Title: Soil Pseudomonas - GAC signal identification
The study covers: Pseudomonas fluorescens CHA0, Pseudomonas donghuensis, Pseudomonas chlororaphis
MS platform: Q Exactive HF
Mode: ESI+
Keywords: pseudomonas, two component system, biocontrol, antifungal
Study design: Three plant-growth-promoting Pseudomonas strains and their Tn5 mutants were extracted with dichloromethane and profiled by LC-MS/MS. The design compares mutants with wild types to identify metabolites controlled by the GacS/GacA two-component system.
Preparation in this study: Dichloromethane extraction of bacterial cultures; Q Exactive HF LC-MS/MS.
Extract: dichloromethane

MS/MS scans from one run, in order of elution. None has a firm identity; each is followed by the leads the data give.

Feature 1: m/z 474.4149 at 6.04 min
57.0706  15 [C4H9+]
74.0969  100
225.1137  7
386.0240  4
Which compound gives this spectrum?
Tentative composition C27H56NO5+. This scan alone may not settle the call.

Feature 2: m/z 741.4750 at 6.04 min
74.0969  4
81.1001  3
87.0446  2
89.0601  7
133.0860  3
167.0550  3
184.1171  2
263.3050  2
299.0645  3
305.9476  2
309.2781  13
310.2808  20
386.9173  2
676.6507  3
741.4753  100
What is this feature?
Small ions: 133.0860 C6H13O3+, 89.0601 C4H9O2+, 87.0446 C4H7O2+, 74.0969 C4H12N+.

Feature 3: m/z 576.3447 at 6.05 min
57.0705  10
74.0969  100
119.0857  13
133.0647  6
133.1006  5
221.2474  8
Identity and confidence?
Small ions: 133.0647 C9H9O+, 119.0857 C9H11+, 74.0969 C4H12N+. Ranked ion formulas (unconfirmed): C32H51NO6P+, score 0.29.

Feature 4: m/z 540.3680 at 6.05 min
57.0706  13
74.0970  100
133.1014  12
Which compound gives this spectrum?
Ranked ion formulas (unconfirmed): C33H50NO5+, score 0.79. The first would be C33H49NO5 as [M+H]+. Assuming C33H50NO5+: assigned ions: 133.1014 C10H13+, 74.0970 C4H12N+, 57.0706 C4H9+.

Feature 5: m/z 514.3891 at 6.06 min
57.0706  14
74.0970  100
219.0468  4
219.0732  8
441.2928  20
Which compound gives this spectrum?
Small ions: 74.0970 C4H12N+. Ranked ion formulas (unconfirmed): C32H52NO4+, score 0.24.

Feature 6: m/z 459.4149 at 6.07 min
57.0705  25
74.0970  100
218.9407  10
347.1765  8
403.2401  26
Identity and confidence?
Small ions: 74.0970 C4H12N+. Ranked ion formulas (unconfirmed): C26H55N2O4+, score 0.14.

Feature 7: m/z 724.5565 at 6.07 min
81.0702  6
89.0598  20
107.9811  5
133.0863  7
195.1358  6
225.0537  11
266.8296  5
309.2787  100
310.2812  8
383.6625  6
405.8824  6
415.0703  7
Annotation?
Small ions: 133.0863 C6H13O3+, 89.0598 C4H9O2+, 81.0702 C6H9+.

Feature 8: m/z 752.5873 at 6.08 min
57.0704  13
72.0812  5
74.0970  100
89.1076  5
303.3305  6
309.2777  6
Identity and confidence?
Small ions: 74.0970 C4H12N+, 57.0704 C4H9+.
